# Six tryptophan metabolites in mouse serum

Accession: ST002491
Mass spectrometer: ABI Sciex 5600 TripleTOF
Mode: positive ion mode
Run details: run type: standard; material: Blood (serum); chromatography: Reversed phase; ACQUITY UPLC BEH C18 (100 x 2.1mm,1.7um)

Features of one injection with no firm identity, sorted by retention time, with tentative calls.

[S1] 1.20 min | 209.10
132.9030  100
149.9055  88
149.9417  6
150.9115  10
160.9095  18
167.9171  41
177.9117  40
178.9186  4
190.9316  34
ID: Reads as inorganic or metal-containing ion. (p = 0.80)

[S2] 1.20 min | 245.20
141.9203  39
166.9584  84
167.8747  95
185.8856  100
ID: Reads as inorganic or metal-containing ion. This scan alone may not settle the call. (p = 0.78)

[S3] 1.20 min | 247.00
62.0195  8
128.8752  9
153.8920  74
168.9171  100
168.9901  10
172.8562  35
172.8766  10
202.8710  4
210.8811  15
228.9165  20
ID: Reads as inorganic or metal-containing ion. This scan alone may not settle the call. (p = 0.78)

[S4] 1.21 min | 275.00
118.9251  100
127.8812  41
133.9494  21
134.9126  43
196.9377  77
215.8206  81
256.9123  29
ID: Reads as inorganic or metal-containing ion. This scan alone may not settle the call. (p = 0.78)

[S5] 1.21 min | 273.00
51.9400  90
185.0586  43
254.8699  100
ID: Reads as inorganic or metal-containing ion. This scan alone may not settle the call. (p = 0.78)

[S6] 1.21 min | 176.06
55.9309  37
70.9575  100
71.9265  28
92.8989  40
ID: Reads as inorganic or metal-containing ion. This scan alone may not settle the call. (p = 0.78)

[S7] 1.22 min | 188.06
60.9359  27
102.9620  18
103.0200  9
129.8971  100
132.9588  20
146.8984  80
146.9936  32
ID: Reads as inorganic or metal-containing ion. This scan alone may not settle the call. (p = 0.78)

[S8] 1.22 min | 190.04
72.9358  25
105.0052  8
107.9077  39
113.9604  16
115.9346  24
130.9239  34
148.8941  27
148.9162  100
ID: Reads as inorganic or metal-containing ion. This scan alone may not settle the call. (p = 0.78)
